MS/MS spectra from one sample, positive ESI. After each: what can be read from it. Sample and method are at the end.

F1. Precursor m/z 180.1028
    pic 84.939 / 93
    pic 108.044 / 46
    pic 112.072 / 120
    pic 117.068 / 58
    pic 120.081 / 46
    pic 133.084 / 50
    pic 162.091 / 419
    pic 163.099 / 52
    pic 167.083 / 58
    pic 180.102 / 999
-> Ion C10H14NO2+, likely [M+H]+ of C10H13NO2; structure open. tR 231 s.
Annotated peaks: 108.044 = C6H6NO+ loss of C4H8O | 120.081 = C8H10N+ loss of C2H4O2 | 162.091 = C10H12NO+ loss of H2O | 163.099 = C10H13NO+• | 180.102 = C10H14NO2+ (precursor)

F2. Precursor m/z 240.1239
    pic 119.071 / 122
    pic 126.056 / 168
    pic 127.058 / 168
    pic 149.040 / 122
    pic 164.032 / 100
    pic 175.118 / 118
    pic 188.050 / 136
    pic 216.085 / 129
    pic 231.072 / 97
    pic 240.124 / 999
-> Ion formula probably C12H18NO4+. This ion alone may not settle the call. tR 231 s.

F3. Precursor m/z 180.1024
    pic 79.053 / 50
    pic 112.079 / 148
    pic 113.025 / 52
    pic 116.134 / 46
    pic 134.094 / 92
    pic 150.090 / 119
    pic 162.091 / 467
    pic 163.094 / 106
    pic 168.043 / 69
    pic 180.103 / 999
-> Ion C10H14NO2+, likely [M+H]+ of C10H13NO2; structure open. tR 232 s.

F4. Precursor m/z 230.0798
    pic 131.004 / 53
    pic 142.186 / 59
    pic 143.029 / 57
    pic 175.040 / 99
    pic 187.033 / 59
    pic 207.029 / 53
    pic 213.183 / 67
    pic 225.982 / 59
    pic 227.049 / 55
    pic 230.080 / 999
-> The ion is C11H13NNaO3+. This ion alone may not settle the call. tR 233 s.

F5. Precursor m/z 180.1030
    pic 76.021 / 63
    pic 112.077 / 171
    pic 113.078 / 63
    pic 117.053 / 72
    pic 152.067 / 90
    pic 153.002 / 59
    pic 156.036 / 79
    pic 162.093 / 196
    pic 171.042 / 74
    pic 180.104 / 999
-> Neutral losses: H2O to 162.093. Low-mass fragments fit 112.077 C6H10NO+. tR 233 s.

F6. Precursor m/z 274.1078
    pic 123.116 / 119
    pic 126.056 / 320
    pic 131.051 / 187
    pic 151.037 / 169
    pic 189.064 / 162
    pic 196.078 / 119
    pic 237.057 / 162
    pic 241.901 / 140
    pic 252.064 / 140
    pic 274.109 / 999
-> Low-mass fragments fit 126.056 C6H8NO2+. tR 237 s.

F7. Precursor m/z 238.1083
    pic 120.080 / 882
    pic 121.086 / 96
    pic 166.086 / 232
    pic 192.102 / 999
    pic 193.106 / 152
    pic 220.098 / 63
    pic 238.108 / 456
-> Tentatively N-lactoyl-phenylalanine, CC(O)C(=O)NC(Cc1ccccc1)C(=O)O (C12H15NO4, [M+H]+). Likely class: Carboxylic acids and derivatives. tR 244 s.
Annotated peaks: 120.080 = C8H10N+ | 166.086 = C9H12NO2+ loss of C3H4O2 | 192.102 = C11H14NO2+ loss of CH2O2 | 220.098 = C12H14NO3+ loss of H2O | 238.108 = C12H16NO4+ (precursor)
Possible structures for C12H15NO4 [M+H]+ (probability): N-lactoyl-phenylalanine, CC(O)C(=O)NC(Cc1ccccc1)C(=O)O 0.61 | 3-hydroxypropionyl phenylalanine, O=C(CCO)NC(Cc1ccccc1)C(=O)O 0.07 | none of these 0.32

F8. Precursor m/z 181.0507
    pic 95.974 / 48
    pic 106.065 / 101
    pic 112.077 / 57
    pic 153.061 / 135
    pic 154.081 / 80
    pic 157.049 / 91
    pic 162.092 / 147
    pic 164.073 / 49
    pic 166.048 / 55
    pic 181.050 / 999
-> Low-mass fragments fit 106.065 C7H8N+. tR 246 s.

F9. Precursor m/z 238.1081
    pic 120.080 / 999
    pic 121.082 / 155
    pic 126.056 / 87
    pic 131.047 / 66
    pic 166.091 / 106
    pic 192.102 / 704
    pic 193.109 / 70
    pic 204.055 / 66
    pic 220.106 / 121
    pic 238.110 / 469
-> The ion is C12H16NO4+. This ion alone may not settle the call. tR 247 s.

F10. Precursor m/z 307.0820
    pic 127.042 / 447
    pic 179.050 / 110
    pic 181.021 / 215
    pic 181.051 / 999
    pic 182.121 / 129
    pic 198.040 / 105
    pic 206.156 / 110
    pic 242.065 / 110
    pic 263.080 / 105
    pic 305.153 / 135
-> Ion formula probably C15H15O7+. A better scan would help confirm this. tR 247 s.

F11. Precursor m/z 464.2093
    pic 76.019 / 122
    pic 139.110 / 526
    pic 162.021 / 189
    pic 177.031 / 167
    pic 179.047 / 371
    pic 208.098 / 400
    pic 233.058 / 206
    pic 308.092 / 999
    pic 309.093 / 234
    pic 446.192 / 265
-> Tentatively 4-hydroxynonenal glutathione, CCCCCC(O)C(CC=O)SCC(NC(=O)CCC(N)C(=O)O)C(=O)NCC(=O)O or a related isomer (C19H33N3O8S, [M+H]+). A better scan would help confirm this. tR 247 s.
Annotated peaks: 208.098 = C11H14NO3+ | 308.092 = C10H18N3O6S+
Possible structures for C19H33N3O8S [M+H]+ (probability): 4-hydroxynonenal glutathione, CCCCCC(O)C(CC=O)SCC(NC(=O)CCC(N)C(=O)O)C(=O)NCC(=O)O 0.32 | GSHNA, CCCCCC1OC(O)CC1SCC(NC(=O)CCC(N)C(=O)O)C(=O)NCC(=O)O 0.13 | none of these 0.55

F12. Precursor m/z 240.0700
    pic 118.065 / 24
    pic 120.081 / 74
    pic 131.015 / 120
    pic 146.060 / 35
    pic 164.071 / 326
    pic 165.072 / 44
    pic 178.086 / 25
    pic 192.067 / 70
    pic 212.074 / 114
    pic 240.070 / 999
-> Ion formula probably C11H14NO3S+. tR 250 s.
Annotated peaks: 118.065 = C8H8N+ | 120.081 = C8H10N+ | 146.060 = C9H8NO+ loss of C2H6O2S | 164.071 = C9H10NO2+ loss of C2H4OS | 178.086 = C10H12NO2+ loss of CH2OS | 212.074 = C10H14NO2S+ loss of CO | 240.070 = C11H14NO3S+ (precursor)
Possible structures for C11H13NO3S [M+H]+ (probability): CSCCC1C(=O)OCc2ccc(C=O)n21 0.10 | none of these 0.90

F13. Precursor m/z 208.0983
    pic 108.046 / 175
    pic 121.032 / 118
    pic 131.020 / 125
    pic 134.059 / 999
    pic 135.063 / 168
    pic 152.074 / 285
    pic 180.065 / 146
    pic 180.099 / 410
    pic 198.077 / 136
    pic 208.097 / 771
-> Ion formula probably C11H14NO3+. This ion alone may not settle the call. tR 250 s.

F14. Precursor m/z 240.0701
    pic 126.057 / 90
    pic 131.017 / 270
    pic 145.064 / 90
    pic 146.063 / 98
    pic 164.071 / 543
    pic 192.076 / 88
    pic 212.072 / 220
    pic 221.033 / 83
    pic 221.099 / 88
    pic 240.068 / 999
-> Ion formula probably C11H14NO3S+. This ion alone may not settle the call. tR 251 s.

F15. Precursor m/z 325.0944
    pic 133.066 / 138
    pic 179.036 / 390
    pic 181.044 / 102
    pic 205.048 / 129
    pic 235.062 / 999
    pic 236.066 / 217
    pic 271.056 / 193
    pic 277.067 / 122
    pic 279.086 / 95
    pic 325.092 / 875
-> Ion formula probably C15H17O8+. A better scan would help confirm this. tR 251 s.

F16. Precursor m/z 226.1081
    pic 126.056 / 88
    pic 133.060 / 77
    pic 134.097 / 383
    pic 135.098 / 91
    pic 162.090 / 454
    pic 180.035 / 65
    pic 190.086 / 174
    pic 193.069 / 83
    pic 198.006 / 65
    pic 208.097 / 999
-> Ion C11H16NO4+, likely [M+H]+ of C11H15NO4; structure open. A better scan would help confirm this. tR 253 s.
Annotated peaks: 134.097 = C9H12N+ loss of C2H4O4 | 190.086 = C11H12NO2+ loss of 2 H2O | 208.097 = C11H14NO3+ loss of H2O
Possible structures for C11H15NO4 [M+H]+ (probability): CCOC(=O)C(C)n1c(C=O)ccc1CO (in silico) 0.14 | none of these 0.86

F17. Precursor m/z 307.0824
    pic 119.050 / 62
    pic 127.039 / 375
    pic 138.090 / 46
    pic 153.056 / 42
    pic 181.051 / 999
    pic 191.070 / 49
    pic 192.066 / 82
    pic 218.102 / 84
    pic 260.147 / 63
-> Ion formula probably C15H15O7+. tR 253 s.

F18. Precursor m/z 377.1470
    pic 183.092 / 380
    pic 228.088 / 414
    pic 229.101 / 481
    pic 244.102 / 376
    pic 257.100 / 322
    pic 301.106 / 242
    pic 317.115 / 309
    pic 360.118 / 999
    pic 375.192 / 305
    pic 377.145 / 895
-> [M+H]+ of C17H20N4O6, probably Riboflavin, Cc1cc2nc3c(=O)[nH]c(=O)nc-3n(CC(O)C(O)C(O)CO)c2cc1C. Likely class: Pteridines and derivatives. A better scan would help confirm this. tR 254 s.
Annotated peaks: 183.092 = C12H11N2+ | 228.088 = C10H14NO5+ | 257.100 = C10H15N3O5+• | 317.115 = C16H17N2O5+ loss of CH4N2O | 360.118 = C17H18N3O6+ loss of NH3 | 377.145 = C17H21N4O6+ (precursor)
Possible structures for C17H20N4O6 [M+H]+ (probability): Riboflavin, Cc1cc2nc3c(=O)[nH]c(=O)nc-3n(CC(O)C(O)C(O)CO)c2cc1C 0.75 | none of these 0.25

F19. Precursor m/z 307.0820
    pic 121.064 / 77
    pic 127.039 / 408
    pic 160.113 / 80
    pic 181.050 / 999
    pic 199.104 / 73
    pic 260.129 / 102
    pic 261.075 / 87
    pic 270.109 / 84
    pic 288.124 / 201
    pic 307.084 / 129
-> Ion formula probably C15H15O7+. tR 254 s.
Annotated peaks: 121.064 = C8H9O+ | 127.039 = C6H7O3+ | 181.050 = C9H9O4+ | 261.075 = C14H13O5+ loss of CH2O2 | 307.084 = C15H15O7+ (precursor)

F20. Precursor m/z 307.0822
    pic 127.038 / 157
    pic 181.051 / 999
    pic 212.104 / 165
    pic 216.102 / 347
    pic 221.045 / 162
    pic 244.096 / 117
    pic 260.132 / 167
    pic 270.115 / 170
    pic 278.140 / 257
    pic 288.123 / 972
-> Ion formula probably C15H15O7+. A better scan would help confirm this. tR 255 s.

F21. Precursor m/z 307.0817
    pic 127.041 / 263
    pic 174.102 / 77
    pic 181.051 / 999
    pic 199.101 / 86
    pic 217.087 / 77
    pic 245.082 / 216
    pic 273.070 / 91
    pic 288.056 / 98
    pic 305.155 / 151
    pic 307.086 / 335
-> The ion is C15H15O7+. A better scan would help confirm this. tR 257 s.

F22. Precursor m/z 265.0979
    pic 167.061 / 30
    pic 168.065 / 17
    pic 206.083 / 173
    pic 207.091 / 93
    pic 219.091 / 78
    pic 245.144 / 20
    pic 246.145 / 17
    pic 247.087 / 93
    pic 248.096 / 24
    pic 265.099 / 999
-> [M+H]+ of C16H12N2O2, probably Perlolyrine, OCc1ccc(-c2nccc3c2[nH]c2ccccc23)o1. tR 260 s.
Annotated peaks: 167.061 = C11H7N2+ loss of C5H6O2 | 206.083 = C14H10N2+• | 207.091 = C14H11N2+ loss of C2H2O2 | 219.091 = C15H11N2+ loss of CH2O2 | 247.087 = C16H11N2O+ loss of H2O | 248.096 = C16H12N2O+• | 265.099 = C16H13N2O2+ (precursor)
Possible structures for C16H12N2O2 [M+H]+ (probability): Perlolyrine, OCc1ccc(-c2nccc3c2[nH]c2ccccc23)o1 0.70 | none of these 0.30

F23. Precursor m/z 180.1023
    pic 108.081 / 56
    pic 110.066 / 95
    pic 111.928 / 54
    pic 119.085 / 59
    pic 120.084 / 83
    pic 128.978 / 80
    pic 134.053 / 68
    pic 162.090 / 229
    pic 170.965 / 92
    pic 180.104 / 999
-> Ion C10H14NO2+, likely [M+H]+ of C10H13NO2; structure open. tR 260 s.

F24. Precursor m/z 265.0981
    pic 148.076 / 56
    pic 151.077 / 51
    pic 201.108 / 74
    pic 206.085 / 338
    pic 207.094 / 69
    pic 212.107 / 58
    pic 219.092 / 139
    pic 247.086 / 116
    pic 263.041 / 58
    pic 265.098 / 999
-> Ion C16H13N2O2+, likely [M+H]+ of C16H12N2O2; structure open. tR 261 s.

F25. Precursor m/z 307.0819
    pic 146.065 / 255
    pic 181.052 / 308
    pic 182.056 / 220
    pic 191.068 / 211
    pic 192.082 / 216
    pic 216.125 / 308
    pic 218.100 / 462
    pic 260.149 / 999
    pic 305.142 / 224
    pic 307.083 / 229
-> The ion is C15H15O7+. A better scan would help confirm this. Some main peaks are unassigned, so the spectrum may be mixed. tR 262 s.

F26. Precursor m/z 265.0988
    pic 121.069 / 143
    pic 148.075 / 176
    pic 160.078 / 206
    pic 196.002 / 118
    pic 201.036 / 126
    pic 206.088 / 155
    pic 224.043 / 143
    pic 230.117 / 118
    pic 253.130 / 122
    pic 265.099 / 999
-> The ion is C16H13N2O2+. A better scan would help confirm this. tR 262 s.

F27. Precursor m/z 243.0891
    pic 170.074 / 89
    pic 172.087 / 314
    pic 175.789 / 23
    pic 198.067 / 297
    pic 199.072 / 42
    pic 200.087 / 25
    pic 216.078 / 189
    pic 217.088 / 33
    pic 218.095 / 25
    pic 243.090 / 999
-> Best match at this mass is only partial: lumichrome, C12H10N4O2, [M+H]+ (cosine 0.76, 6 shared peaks). Formula candidates: C12H11N4O2+ 0.76. Top candidate: [M+H]+ of C12H10N4O2. If C12H11N4O2+: main product ions: 216.078 C11H10N3O2+, 198.067 C11H8N3O+, 172.087 C10H10N3+. Neutral losses: HCN to 216.078, CH3NO to 198.067. tR 263 s.

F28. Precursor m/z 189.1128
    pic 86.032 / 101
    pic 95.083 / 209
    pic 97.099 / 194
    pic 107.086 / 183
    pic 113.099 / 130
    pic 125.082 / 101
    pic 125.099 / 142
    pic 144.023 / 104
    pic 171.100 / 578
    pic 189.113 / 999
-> Ion C9H17O4+, likely [M+H]+ of C9H16O4; structure open. tR 266 s.

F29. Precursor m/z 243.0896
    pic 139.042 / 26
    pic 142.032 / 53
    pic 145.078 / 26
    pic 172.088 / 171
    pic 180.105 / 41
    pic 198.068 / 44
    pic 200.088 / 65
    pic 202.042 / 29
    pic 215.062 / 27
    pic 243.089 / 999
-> The ion is C12H11N4O2+. A better scan would help confirm this. tR 266 s.

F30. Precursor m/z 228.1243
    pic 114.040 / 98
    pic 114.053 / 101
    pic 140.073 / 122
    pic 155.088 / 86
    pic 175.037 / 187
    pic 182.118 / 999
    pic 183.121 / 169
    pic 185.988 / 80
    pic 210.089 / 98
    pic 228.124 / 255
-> Ion formula probably C11H18NO4+. tR 267 s.
Annotated peaks: 182.118 = C10H16NO2+ loss of CH2O2 | 228.124 = C11H18NO4+ (precursor)

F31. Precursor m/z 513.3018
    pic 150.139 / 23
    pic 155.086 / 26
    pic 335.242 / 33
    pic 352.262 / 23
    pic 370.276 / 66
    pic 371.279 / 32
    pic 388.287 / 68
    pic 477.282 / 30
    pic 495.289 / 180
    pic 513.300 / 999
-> Formula candidates: C26H45N2O6S+ 0.10. Neutral losses: H2O to 495.289, 2 H2O to 477.282. Low-mass fragments fit 155.086 C12H11+. tR 268 s.

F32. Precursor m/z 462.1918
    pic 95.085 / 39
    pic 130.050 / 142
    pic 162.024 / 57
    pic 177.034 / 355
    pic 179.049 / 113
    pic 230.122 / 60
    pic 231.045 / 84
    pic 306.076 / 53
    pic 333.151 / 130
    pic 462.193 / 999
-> Ion C19H32N3O8S+, likely [M+H]+ of C19H31N3O8S; structure open. Likely class: Carboxylic acids and derivatives. tR 270 s.
Annotated peaks: 95.085 = C7H11+ | 130.050 = C5H8NO3+ | 162.024 = C8H6N2S+• | 230.122 = C11H20NO2S+ | 306.076 = C10H16N3O6S+ | 333.151 = C17H23N3O2S+• | 462.193 = C19H32N3O8S+ (precursor)

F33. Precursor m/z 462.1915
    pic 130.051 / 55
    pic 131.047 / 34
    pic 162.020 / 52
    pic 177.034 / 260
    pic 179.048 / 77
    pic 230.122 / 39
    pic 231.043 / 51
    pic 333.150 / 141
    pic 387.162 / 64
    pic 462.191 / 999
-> Ion C19H32N3O8S+, likely [M+H]+ of C19H31N3O8S; structure open. Likely class: Carboxylic acids and derivatives. tR 271 s.
Annotated peaks: 130.051 = C5H8NO3+ | 230.122 = C11H20NO2S+ | 333.150 = C14H25N2O5S+ | 462.191 = C19H32N3O8S+ (precursor)

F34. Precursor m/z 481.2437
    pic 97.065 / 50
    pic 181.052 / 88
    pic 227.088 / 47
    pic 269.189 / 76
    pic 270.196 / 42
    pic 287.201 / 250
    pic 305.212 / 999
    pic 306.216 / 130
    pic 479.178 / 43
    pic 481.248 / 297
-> Neutral losses: C6H8O6 to 305.212. Low-mass fragments fit 97.065 C6H9O+. tR 272 s.

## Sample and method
Source: Mus musculus
Mass spectrometer: Bruker impact HD (Q-TOF)
Preparation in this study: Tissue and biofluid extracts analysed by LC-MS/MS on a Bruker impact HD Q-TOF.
Treatment: saline (vehicle control)
Material: maternal liver
Time: embryonic day 17.5
Data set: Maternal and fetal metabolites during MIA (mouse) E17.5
